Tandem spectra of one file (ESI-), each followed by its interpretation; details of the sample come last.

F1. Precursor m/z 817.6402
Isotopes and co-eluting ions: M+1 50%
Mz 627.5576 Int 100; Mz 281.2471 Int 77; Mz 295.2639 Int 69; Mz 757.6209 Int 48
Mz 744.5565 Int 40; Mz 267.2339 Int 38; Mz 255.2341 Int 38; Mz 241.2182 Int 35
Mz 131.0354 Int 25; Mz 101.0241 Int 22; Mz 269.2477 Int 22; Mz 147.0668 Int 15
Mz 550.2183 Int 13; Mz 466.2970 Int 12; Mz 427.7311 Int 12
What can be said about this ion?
Mass differences fit C2H4O2 to 757.6209. Formula: undetermined. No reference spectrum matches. Retention time: 761 s. Collision energy 30.

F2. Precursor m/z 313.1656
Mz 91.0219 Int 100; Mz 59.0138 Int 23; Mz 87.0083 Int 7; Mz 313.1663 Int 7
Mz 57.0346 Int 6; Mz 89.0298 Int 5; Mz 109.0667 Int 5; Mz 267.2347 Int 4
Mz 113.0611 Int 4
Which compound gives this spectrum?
Best ion formula, uncertain: C16H25O6-. A better scan would help confirm this. Some main peaks are unassigned, so the spectrum may be mixed. The spectrum may be mixed. Retention time: 754 s. Collision energy 30.

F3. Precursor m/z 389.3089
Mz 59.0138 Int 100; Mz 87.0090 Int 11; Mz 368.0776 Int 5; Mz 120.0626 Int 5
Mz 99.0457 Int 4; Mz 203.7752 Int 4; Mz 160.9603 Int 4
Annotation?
Formula candidates: C22H45O3S- 0.30. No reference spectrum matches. The spectrum may be mixed. Retention time: 756 s. Collision energy 30.

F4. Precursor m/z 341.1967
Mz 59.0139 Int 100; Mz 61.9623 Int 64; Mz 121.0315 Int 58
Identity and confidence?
Best ion formula, uncertain: C18H29O6-. The spectrum may be mixed. Retention time: 757 s. Collision energy 30.

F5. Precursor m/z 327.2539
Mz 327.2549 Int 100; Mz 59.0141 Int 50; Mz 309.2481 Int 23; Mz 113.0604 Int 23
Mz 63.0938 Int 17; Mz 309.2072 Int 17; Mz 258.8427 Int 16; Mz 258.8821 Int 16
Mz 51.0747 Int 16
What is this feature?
The ion is C19H35O4-. A better scan would help confirm this. The spectrum may be mixed. Retention time: 757 s. Collision energy 30.

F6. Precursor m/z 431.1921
Mz 59.0137 Int 100 "C2H3O2-"; Mz 87.0090 Int 40 "C3H3O3-"; Mz 83.8330 Int 23; Mz 162.2790 Int 21
Mz 57.0346 Int 21 "C3H5O-"; Mz 99.4370 Int 19; Mz 124.2533 Int 19; Mz 211.5225 Int 18
Mz 84.6289 Int 17
Which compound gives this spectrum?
Best ion formula, uncertain: C20H31O10-. The spectrum may be mixed. Retention time: 761 s. Collision energy 30.

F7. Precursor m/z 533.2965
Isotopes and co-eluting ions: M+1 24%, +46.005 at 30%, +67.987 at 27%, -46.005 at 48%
Mz 97.0658 Int 100 "C6H9O-"; Mz 59.0139 Int 98 "C2H3O2-"; Mz 99.0459 Int 94 "C5H7O2-"; Mz 69.8067 Int 73
Mz 72.2219 Int 64
Which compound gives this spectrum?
Best ion formula, uncertain: C26H45O11-. A better scan would help confirm this. Retention time: 754 s. Collision energy 30.

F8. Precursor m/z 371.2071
Mz 59.0139 Int 100 "C2H3O2-"; Mz 87.0086 Int 51 "C3H3O3-"; Mz 160.0642 Int 26; Mz 142.9488 Int 24
Mz 156.0828 Int 24; Mz 329.3197 Int 24; Mz 125.0315 Int 23; Mz 59.8957 Int 23
Annotation?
Best ion formula, uncertain: C19H31O7-. The spectrum may be mixed. Retention time: 757 s. Collision energy 30.

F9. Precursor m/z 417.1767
Mz 59.0138 Int 100 "C2H3O2-"; Mz 87.0088 Int 17 "C3H3O3-"; Mz 143.0711 Int 11 "C7H11O3-"; Mz 97.0657 Int 11 "C6H9O-"
Mz 140.0704 Int 10; Mz 58.8960 Int 9
Identity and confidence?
The ion is C19H29O10-. A better scan would help confirm this. The spectrum may be mixed. Retention time: 760 s. Collision energy 30.

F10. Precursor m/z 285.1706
Mz 59.0139 Int 100 "C2H3O2-"; Mz 267.1979 Int 54; Mz 87.0087 Int 52 "C3H3O3-"; Mz 285.1714 Int 41 "C15H25O5- precursor"
Mz 220.0310 Int 28; Mz 177.0533 Int 26; Mz 81.0940 Int 23; Mz 228.0542 Int 22
What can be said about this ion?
Best ion formula, uncertain: C15H25O5-. A better scan would help confirm this. The spectrum may be mixed. Retention time: 762 s. Collision energy 30.

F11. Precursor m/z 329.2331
Mz 59.0137 Int 100 "C2H3O2-"; Mz 87.0088 Int 29 "C3H3O3-"; Mz 143.0720 Int 17 "C7H11O3-"; Mz 87.9855 Int 14
Mz 104.9331 Int 14; Mz 241.9816 Int 14
Identity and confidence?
Best ion formula, uncertain: C18H33O5-. The spectrum may be mixed. Retention time: 756 s. Collision energy 30.

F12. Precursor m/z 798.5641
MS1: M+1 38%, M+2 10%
Mz 279.2329 Int 100 "C18H31O2-"; Mz 798.5647 Int 27 "C44H81NO9P- precursor"; Mz 279.2686 Int 7 "C19H35O-"; Mz 280.2371 Int 5
Mz 283.2632 Int 5; Mz 766.5316 Int 4; Mz 205.1044 Int 4; Mz 173.9657 Int 4
Annotation?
Best ion formula, uncertain: C44H81NO9P-. Retention time: 760 s. Collision energy 30.

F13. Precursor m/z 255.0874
Mz 87.0085 Int 100 "C3H3O3-"; Mz 123.0807 Int 91 "C8H11O-"; Mz 82.8718 Int 71; Mz 59.0141 Int 69 "C2H3O2-"
Mz 100.8946 Int 63
Annotation?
Best ion formula, uncertain: C12H15O6-. The spectrum may be mixed. Retention time: 760 s. Collision energy 30.

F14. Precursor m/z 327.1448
Mz 59.0140 Int 100 "C2H3O2-"; Mz 113.0610 Int 49 "C6H9O2-"; Mz 327.1457 Int 40 "C16H23O7- precursor"; Mz 107.9096 Int 35
Mz 108.8567 Int 34; Mz 58.0517 Int 32; Mz 183.1022 Int 32 "C10H15O3-"; Mz 130.0393 Int 30
Mz 140.0458 Int 29
What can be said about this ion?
Best ion formula, uncertain: C16H23O7-. A better scan would help confirm this. The spectrum may be mixed. Retention time: 758 s. Collision energy 30.

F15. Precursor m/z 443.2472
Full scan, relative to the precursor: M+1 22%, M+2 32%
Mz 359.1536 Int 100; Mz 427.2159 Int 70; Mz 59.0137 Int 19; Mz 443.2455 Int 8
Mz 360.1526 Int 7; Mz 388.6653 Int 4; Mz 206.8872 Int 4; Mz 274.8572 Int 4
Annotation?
Formula candidates: C23H39O6S- 0.82; C26H36ClN2O2- 0.13. The first would be C23H40O6S as [M-H]-. Assuming C23H39O6S-: peaks explained: 427.2159 C22H35O6S-, 359.1536 C17H27O6S-, 59.0137 C2H3O2-. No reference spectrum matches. Retention time: 756 s. Collision energy 30.

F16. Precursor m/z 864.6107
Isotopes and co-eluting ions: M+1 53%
Mz 301.2172 Int 100 "C20H29O2-"; Mz 790.5807 Int 27; Mz 506.3604 Int 18 "C26H53NO6P-"; Mz 283.2643 Int 17 "C18H35O2-"
Mz 257.2273 Int 17 "C19H29-"; Mz 241.0130 Int 14; Mz 281.2485 Int 11 "C18H33O2-"; Mz 301.1760 Int 11
Mz 791.5879 Int 9; Mz 781.0698 Int 8; Mz 203.1803 Int 7 "C15H23-"; Mz 302.2217 Int 7
Mz 231.8116 Int 6
What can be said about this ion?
Best ion formula, uncertain: C49H87NO9P-. Retention time: 759 s. Collision energy 30.

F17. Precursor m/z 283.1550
Mz 283.1563 Int 100 "C15H23O5- precursor"; Mz 239.1663 Int 72; Mz 99.0447 Int 68 "C5H7O2-"; Mz 83.0503 Int 65 "C5H7O-"
Mz 57.0346 Int 53 "C3H5O-"
What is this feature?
The ion is C15H23O5-. The spectrum may be mixed. Retention time: 761 s. Collision energy 30.

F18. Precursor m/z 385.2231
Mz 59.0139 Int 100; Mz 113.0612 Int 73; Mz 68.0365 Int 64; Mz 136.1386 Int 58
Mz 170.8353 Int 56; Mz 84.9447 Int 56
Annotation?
The ion is C20H33O7-. A better scan would help confirm this. Some main peaks are unassigned, so the spectrum may be mixed. The spectrum may be mixed. Retention time: 760 s. Collision energy 30.

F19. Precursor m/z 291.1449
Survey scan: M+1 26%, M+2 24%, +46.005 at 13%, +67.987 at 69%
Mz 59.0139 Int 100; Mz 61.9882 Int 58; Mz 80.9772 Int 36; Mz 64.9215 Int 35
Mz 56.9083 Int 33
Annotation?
Best ion formula, uncertain: C13H23O7-. A better scan would help confirm this. Some main peaks are unassigned, so the spectrum may be mixed. Retention time: 762 s. Collision energy 30.

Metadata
Organism or sample type: Caenorhabditis elegans
Mass spectrometer: Thermo Orbitrap ID-X Tribrid
Preparation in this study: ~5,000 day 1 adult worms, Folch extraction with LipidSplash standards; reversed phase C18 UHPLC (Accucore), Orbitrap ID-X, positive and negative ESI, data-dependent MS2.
Medium: NGM plates with OP50, 51 mM NaCl
Genotype: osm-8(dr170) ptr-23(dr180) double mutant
Method: negative mode lipidomics, C18
Material: whole worms (day 1 adults)
Time: day 1 adult
Dataset: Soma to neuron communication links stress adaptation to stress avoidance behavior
